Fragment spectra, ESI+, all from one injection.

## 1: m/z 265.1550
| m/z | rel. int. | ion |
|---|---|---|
| 70.0645 | 3 |  |
| 72.0814 | 20 | C4H10N+ loss of C10H11NO3 |
| 103.0549 | 9 | C8H7+ loss of C6H14N2O3 |
| 116.0714 | 15 | C5H10NO2+ loss of C9H11NO |
| 120.0805 | 100 | C8H10N+ loss of C6H11NO3 |
| 121.0833 | 10 |  |
| 145.0287 | 10 | C9H5O2+ loss of C5H16N2O |
| 149.0597 | 4 | C9H9O2+ loss of C5H12N2O |
| 166.0870 | 6 | C9H12NO2+ loss of C5H9NO |
| 177.0562 | 11 |  |
-> Ion C14H21N2O3+, likely [M+H]+ of C14H20N2O3; structure open. Likely class: Carboxylic acids and derivatives. Retention 122 s.
Possible structures for C14H20N2O3 [M+H]+ (probability): 0.10 Valylphenylalanine, CC(C)C(N)C(=O)NC(Cc1ccccc1)C(=O)O; 0.90 none of these

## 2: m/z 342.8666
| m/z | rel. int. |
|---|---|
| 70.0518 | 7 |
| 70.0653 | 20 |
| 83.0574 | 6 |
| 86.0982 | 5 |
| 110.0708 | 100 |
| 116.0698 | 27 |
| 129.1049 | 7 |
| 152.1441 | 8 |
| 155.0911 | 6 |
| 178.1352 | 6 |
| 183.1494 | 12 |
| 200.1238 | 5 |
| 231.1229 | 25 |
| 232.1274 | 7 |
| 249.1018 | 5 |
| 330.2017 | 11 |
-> Fragments with one fitting formula: 110.0708 C5H8N3+, 70.0653 C4H8N+. No confident formula. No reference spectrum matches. Retention 138 s.

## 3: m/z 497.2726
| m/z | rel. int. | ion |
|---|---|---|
| 86.0960 | 5 | C5H12N+ |
| 121.0292 | 24 | C7H5O2+ |
| 127.0875 | 16 |  |
| 133.0617 | 6 |  |
| 136.0600 | 6 | C4H10NO4+ |
| 148.0620 | 100 | C6H6N5+ |
| 155.0819 | 38 | C7H11N2O2+ |
| 156.0851 | 6 |  |
| 202.1103 | 20 | C12H14N2O+• |
| 213.0916 | 9 | C14H13O2+ |
| 220.1191 | 72 | C10H14N5O+ |
| 230.1129 | 69 | C9H16N3O4+ |
| 231.1185 | 9 |  |
| 382.1716 | 10 | C16H24N5O6+ loss of C6H13NO |
-> Best ion formula, uncertain: C22H37N6O7+. Retention 154 s.
Possible structures for C22H36N6O7 [M+H]+ (probability): 0.43 CCC(C)C(NC(=O)C1CCCN1C(=O)CN)C(=O)N1CCCC1C(=O)NC(CC(N)=O)C(=O)O; 0.57 none of these

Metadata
Source given for the study: food metagenome
Instrument: maXis
Preparation in this study: Standard ethanol extraction; C18 reversed-phase UHPLC; Bruker maXis Impact Q-TOF, positive polarity data-dependent MS/MS.
This injection: extract: ethanol; method: C18 RP-UHPLC, positive polarity, Bruker maXis Impact; material: uncured jalapenocheddar beef and pork bratwurst uncooked
Dataset: GFOP - Food - Plate5 meat
